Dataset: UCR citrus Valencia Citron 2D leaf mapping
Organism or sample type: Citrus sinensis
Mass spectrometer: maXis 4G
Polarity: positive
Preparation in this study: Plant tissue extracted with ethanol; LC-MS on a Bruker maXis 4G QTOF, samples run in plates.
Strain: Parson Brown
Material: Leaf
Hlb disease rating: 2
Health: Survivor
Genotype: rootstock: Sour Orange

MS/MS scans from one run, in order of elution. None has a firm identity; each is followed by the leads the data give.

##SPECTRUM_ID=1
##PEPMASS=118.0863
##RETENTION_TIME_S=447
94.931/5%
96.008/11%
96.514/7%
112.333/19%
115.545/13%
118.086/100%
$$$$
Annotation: Ion formula C5H12NO2+; adduct and structure open. A better scan would help confirm this.

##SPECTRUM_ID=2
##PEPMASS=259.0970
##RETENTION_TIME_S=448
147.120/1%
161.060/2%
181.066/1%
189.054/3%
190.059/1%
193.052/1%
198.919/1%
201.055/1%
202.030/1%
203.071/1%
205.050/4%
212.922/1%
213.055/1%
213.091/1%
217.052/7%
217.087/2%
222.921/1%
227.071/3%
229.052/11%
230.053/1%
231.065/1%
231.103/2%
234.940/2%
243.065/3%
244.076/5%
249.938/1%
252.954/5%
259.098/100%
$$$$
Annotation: Ion formula C15H15O4+; adduct and structure open.

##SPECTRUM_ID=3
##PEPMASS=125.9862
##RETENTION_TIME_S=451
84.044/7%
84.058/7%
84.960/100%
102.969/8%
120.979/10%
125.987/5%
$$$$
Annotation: Probably not a sample metabolite as such: calcium adduct ion, CaC3H4NO2+.

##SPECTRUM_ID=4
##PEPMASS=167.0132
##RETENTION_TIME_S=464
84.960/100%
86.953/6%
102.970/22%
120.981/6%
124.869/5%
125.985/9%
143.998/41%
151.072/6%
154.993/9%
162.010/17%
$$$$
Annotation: Reads as inorganic or metal-containing ion.

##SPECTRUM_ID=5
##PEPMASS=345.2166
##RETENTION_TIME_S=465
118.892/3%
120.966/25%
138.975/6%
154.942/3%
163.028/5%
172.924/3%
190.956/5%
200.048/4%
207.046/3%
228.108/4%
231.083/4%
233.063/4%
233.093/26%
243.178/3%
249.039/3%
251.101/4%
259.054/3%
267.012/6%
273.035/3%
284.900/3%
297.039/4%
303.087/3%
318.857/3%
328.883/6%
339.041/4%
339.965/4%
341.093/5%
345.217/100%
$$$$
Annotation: Best ion formula, uncertain: C16H35NaO4P+.

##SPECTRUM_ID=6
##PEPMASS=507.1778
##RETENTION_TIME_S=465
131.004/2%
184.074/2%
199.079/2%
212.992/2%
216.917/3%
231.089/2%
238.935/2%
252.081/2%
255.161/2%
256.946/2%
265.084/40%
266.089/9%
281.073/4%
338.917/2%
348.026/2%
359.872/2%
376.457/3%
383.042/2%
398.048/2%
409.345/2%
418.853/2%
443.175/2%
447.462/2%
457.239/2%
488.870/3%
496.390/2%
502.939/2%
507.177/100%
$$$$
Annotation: Best ion formula, uncertain: C30H28NaO6+. A better scan would help confirm this.

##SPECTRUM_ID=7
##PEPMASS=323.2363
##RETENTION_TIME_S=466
98.984/100% H4O4P+
113.132/16% C8H17+
116.996/10%
$$$$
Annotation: Tentatively Bis(2-ethylhexyl) phosphate, CCCCC(CC)COP(=O)(O)OCC(CC)CCCC (C16H35O4P, [M+H]+). Likely class: Organic phosphoric acids and derivatives.
Ranked candidates for C16H35O4P [M+H]+: Bis(2-ethylhexyl) phosphate, CCCCC(CC)COP(=O)(O)OCC(CC)CCCC 62%; other 38%

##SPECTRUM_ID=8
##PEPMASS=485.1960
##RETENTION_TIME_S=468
131.049/18% C9H7O+
159.048/6%
189.055/100% C11H9O3+
190.060/6%
190.964/5%
203.070/32% C12H11O3+
204.076/4%
217.081/5%
229.088/6%
243.106/5%
255.101/14% C16H15O3+
269.116/8% C17H17O3+
283.135/25% C18H19O3+
284.133/4%
363.089/7% C21H15O6+ loss of C9H14
377.105/9% C22H17O6+ loss of C8H12
443.219/5%
485.196/95% C30H29O6+ precursor
$$$$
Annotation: C30H29O6+; most likely C30H28O6 as [M+H]+. No structure assigned. Likely class: Coumarins and derivatives.
Ranked candidates for C30H28O6 [M+H]+: Thamnosin, COc1cc2oc(=O)ccc2cc1C=CC1(C)CCC(C)=CC1c1cc2ccc(=O)oc2cc1OC 7%; C=C(C)C1C(c2c(OC)ccc3ccc(=O)oc23)C=C(C)CC1c1c(OC)ccc2ccc(=O)oc12 4%; COc1ccc2ccc(=O)oc2c1C=CC1(C)CCC(C)=CC1c1c(OC)ccc2ccc(=O)oc12 4%; other 85%
